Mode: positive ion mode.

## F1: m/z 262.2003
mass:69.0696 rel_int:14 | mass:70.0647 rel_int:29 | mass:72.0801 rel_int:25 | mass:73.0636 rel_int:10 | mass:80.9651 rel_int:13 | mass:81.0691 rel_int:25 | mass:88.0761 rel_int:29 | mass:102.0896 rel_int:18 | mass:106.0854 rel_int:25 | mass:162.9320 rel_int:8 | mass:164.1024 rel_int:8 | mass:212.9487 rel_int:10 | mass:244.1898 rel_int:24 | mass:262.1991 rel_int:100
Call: Neutral losses: H2O to 244.1898. Ranked ion formulas (unconfirmed): C13H28NO4+ (53% of fragment height). Top candidate: [M+H]+ of C13H27NO4. Assuming C13H28NO4+: peaks explained: 244.1898 C13H26NO3+, 106.0854 C4H12NO2+, 88.0761 C4H10NO+, 81.0691 C6H9+, 72.0801 C4H10N+, 70.0647 C4H8N+, 69.0696 C5H9+. It comes off at 9.6 min.

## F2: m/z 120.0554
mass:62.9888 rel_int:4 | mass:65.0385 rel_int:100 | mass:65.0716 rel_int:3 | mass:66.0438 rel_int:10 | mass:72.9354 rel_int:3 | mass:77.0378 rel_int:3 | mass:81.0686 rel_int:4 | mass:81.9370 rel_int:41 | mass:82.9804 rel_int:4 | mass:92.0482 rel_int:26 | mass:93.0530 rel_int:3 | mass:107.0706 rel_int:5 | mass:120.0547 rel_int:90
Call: [M+H]+ of C6H5N3, probably Benzotriazole, c1ccc2n[nH]nc2c1. Likely class: Benzotriazoles. It comes off at 9.6 min.
Possible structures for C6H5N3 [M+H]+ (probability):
- Benzotriazole, c1ccc2n[nH]nc2c1: 0.89
- not listed: 0.11
Peaks:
- 120.0547: C6H6N3+ (precursor)
- 65.0385: C5H5+

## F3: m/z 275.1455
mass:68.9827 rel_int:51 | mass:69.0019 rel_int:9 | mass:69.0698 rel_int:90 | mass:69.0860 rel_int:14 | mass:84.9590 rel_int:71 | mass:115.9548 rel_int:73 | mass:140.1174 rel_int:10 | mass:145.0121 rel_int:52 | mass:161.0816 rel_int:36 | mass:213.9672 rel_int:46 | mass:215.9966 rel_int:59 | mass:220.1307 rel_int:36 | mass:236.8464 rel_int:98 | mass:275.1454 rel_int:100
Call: Not annotated. It comes off at 9.6 min.

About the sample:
Organism: Homo sapiens
Acquired on: 6540 Q-TOF LC/MS
This injection: treatment: IL-12/IL-18 plus anti-CD3/CD28; material: MAIT cells (CD161+ TCR Va7.2+), intracellular extract; time: 16 h
Data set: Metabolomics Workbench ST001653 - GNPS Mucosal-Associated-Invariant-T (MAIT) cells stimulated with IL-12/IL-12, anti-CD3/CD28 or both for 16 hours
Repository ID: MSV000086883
